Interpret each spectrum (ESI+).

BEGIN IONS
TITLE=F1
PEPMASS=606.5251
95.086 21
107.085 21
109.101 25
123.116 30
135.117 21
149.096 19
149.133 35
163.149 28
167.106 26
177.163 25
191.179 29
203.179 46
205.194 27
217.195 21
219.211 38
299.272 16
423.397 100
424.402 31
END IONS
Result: Candidate ion formulas, none certain: C41H68NO2+ 0.62. Under C41H68NO2+: assigned ions: 423.397 C31H51+, 299.272 C22H35+, 219.211 C16H27+, 217.195 C16H25+, 205.194 C15H25+, 167.106 C10H15O2+, 149.096 C10H13O+, 109.101 C8H13+, 107.085 C8H11+, 95.086 C7H11+. It comes off at 16.1 min.

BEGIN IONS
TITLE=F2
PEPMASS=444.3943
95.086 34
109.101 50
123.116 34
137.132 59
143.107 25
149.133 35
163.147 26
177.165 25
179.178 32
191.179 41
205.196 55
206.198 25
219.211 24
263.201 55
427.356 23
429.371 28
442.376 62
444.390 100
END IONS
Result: C30H51O2+; most likely C30H50O2 as [M+H]+. No structure assigned. The selected precursor is its M+1 isotope peak. It comes off at 15.2 min.

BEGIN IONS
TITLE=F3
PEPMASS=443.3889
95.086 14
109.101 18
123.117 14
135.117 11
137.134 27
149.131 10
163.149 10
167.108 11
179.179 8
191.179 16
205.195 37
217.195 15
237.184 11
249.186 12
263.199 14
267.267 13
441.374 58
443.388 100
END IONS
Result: Composition C30H51O2+; not identified further. It comes off at 15.1 min.
Fragment ions: 443.388 C30H51O2+ precursor | 267.267 C18H35O+ | 263.199 C17H27O2+ | 249.186 C16H25O2+ | 237.184 C15H25O2+ | 217.195 C16H25+ | 205.195 C15H25+ | 179.179 C13H23+ | 109.101 C8H13+ | 95.086 C7H11+

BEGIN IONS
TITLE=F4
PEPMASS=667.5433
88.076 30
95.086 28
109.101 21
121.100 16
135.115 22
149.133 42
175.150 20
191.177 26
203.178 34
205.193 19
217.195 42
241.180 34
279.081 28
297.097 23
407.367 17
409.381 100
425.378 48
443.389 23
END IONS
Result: Fragments with one fitting formula: 95.086 C7H11+, 88.076 C4H10NO+. It comes off at 16.4 min.

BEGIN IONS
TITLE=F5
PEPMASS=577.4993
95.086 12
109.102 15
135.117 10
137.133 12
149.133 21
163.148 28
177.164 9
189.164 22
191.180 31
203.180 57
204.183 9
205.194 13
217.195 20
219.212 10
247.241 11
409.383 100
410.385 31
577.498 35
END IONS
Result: Candidate ion formulas, none certain: C40H65O2+ 0.68. Under C40H65O2+: fragment formulas: 409.383 C30H49+, 247.241 C18H31+, 219.212 C16H27+, 217.195 C16H25+, 205.194 C15H25+, 109.102 C8H13+, 95.086 C7H11+. It comes off at 18.8 min.

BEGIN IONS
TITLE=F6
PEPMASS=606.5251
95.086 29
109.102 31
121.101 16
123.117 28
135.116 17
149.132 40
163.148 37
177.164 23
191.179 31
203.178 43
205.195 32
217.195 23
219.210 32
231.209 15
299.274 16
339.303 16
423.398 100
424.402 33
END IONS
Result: Candidate ion formulas, none certain: C41H68NO2+ 0.64. Under C41H68NO2+: fragment formulas: 423.398 C31H51+, 339.303 C25H39+, 299.274 C22H35+, 231.209 C17H27+, 219.210 C16H27+, 217.195 C16H25+, 205.195 C15H25+, 109.102 C8H13+, 95.086 C7H11+. It comes off at 15.2 min.

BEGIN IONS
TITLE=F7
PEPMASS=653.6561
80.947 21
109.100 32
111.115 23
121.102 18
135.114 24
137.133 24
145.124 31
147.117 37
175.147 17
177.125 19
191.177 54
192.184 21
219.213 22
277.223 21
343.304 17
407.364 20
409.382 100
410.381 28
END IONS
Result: Candidate ion formulas, none certain: C46H85O+ 0.53; C41H85N2O3+ 0.24. Top candidate: [M+H]+ of C46H84O. Under C46H85O+: assigned ions: 219.213 C16H27+, 177.125 C12H17O+, 175.147 C13H19+, 147.117 C11H15+, 109.100 C8H13+. It comes off at 16.7 min.

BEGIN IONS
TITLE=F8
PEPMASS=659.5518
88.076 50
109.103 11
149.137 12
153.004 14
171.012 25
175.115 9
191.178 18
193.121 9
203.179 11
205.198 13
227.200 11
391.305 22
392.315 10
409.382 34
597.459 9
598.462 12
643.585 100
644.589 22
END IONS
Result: Ion formula probably C41H72NO5+. The selected precursor is its M+1 isotope peak. It comes off at 18.4 min.

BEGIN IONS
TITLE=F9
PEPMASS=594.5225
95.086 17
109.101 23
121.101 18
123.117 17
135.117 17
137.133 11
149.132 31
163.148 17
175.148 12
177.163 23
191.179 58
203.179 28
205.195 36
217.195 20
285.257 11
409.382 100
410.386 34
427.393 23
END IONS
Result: Candidate ion formulas, none certain: C40H68NO2+ 0.56. Under C40H68NO2+: peaks explained: 427.393 C30H51O+, 409.382 C30H49+, 285.257 C21H33+, 217.195 C16H25+, 205.195 C15H25+, 175.148 C13H19+, 109.101 C8H13+, 95.086 C7H11+. It comes off at 18.1 min.

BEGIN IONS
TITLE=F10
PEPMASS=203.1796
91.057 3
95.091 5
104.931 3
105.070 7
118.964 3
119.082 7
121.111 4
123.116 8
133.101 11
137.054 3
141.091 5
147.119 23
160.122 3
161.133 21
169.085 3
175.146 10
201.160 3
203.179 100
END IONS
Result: Composition C15H23+; not identified further. It comes off at 17.5 min.

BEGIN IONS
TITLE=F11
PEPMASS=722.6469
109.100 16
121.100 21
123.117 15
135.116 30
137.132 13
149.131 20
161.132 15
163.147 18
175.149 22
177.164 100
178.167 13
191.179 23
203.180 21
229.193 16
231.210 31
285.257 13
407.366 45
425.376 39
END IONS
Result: Candidate ion formulas, none certain: C48H84NO3+ 0.43. It comes off at 17.4 min.

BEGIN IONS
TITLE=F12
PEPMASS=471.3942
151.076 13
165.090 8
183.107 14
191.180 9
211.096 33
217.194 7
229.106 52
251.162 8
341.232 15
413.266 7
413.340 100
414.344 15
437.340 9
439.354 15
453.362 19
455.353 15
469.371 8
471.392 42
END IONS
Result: No annotation. It comes off at 13.9 min.

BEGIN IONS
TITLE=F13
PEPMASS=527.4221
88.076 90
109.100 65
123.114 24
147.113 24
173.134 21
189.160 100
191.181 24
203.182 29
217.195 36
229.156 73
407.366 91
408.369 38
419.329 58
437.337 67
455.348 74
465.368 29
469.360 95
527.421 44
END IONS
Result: Candidate ion formulas, none certain: C33H55N2O3+ 0.12. Fragments with one fitting formula: 88.076 C4H10NO+. It comes off at 14.5 min.

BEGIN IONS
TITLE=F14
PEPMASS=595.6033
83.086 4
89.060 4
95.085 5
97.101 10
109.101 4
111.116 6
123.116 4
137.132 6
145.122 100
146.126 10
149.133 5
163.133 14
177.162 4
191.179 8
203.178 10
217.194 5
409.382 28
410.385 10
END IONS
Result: Candidate ion formulas, none certain: C39H79O3+ 0.59. Top candidate: [M+H]+ of C39H78O3. Under C39H79O3+: assigned ions: 217.194 C16H25+, 163.133 C8H19O3+, 145.122 C8H17O2+, 111.116 C8H15+, 109.101 C8H13+, 97.101 C7H13+, 95.085 C7H11+, 83.086 C6H11+. It comes off at 16.5 min.

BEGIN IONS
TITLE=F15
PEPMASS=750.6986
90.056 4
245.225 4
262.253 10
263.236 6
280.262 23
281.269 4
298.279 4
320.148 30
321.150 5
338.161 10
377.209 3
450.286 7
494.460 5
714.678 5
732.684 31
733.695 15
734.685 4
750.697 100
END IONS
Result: A weak lead: Cer 47:2;O4, C47H91NO5, [M+H]+. It comes off at 17.6 min.
Fragment ions: 750.697 C47H92NO5+ precursor | 732.684 C47H90NO4+ | 714.678 C47H88NO3+ | 494.460 C31H60NO3+ | 280.262 C18H34NO+ | 263.236 C18H31O+ | 262.253 C18H32N+ | 245.225 C18H29+ | 90.056 C3H8NO2+

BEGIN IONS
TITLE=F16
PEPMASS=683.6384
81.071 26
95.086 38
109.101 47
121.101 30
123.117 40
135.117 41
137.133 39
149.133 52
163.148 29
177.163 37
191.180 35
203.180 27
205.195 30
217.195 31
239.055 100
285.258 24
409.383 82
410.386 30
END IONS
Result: Fragments with one fitting formula: 95.086 C7H11+, 81.071 C6H9+. It comes off at 18.7 min.

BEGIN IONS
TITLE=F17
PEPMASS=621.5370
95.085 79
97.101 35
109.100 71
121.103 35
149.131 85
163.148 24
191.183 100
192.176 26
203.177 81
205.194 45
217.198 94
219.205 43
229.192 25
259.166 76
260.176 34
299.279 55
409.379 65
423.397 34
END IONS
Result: Fragments with one fitting formula: 97.101 C7H13+. It comes off at 17.6 min.

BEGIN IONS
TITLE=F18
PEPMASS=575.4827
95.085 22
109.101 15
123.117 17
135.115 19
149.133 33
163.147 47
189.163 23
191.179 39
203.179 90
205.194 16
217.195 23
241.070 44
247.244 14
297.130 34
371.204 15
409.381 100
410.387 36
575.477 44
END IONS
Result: C40H63O2+; most likely C40H62O2 as [M+H]+. No structure assigned. It comes off at 14.2 min.
Fragment ions: 575.477 C40H63O2+ precursor | 409.381 C30H49+ | 247.244 C18H31+ | 217.195 C16H25+ | 205.194 C15H25+ | 109.101 C8H13+ | 95.085 C7H11+

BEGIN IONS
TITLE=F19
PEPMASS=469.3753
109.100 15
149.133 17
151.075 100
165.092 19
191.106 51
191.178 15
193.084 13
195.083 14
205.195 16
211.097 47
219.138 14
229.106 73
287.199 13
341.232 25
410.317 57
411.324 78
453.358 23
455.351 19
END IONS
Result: Ion formula probably C30H49N2O2+. Another ion of the same compound would help confirm this. It comes off at 13.7 min.
Fragment ions: 411.324 C28H43O2+ | 287.199 C19H27O2+ | 219.138 C14H19O2+ | 205.195 C15H25+ | 191.106 C12H15O2+ | 165.092 C10H13O2+ | 151.075 C9H11O2+ | 109.100 C8H13+

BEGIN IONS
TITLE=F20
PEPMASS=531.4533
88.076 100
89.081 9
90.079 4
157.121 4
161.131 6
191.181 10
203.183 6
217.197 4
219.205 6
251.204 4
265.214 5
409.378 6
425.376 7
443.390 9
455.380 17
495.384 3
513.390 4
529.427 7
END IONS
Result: Candidate ion formulas, none certain: C33H59N2O3+ 0.35. Fragments with one fitting formula: 88.076 C4H10NO+. It comes off at 14.8 min.

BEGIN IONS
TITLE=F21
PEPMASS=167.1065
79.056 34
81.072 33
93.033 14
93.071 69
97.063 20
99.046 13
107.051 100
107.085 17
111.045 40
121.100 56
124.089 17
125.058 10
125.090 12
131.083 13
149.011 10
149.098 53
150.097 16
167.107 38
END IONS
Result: Composition C10H15O2+; not identified further. A better scan would help confirm this. It comes off at 16.4 min.
Fragment ions: 167.107 C10H15O2+ precursor | 149.098 C10H13O+ | 111.045 C6H7O2+ | 107.085 C8H11+ | 107.051 C7H7O+ | 97.063 C6H9O+ | 93.071 C7H9+ | 93.033 C6H5O+

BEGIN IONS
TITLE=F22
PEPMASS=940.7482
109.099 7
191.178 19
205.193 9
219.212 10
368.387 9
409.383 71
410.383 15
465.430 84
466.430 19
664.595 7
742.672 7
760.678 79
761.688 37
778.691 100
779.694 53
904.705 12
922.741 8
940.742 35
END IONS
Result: Losses from the precursor: C6H10O5 to 778.691, C6H12O6 to 760.678. It comes off at 16.4 min.

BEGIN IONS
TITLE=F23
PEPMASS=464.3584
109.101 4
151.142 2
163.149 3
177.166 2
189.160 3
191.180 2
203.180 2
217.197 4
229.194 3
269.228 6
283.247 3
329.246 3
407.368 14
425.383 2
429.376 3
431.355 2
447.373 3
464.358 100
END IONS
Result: No annotation. It comes off at 14.2 min.

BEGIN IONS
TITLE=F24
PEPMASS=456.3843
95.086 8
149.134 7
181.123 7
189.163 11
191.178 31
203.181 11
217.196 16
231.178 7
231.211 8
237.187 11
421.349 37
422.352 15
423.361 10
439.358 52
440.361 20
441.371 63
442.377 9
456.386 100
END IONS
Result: Ion formula probably C30H50NO2+. It comes off at 14.3 min.
Fragment ions: 456.386 C30H50NO2+ precursor | 439.358 C30H47O2+ | 421.349 C30H45O+ | 237.187 C15H25O2+ | 231.211 C17H27+ | 217.196 C16H25+ | 181.123 C11H17O2+ | 95.086 C7H11+

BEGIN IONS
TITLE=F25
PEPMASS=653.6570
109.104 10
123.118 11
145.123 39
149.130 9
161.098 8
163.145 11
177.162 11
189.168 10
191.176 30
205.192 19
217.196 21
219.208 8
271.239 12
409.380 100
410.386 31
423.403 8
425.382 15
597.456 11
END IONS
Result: Candidate ion formulas, none certain: C41H85N2O3+ 0.28. It comes off at 16.3 min.

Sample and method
Source: Euphorbia platyclada
Mass spectrometer: Maxis II q-TOF
Preparation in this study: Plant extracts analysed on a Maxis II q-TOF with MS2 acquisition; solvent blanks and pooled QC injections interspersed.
Run details: material: stem
Dataset: Various plant parts
MassIVE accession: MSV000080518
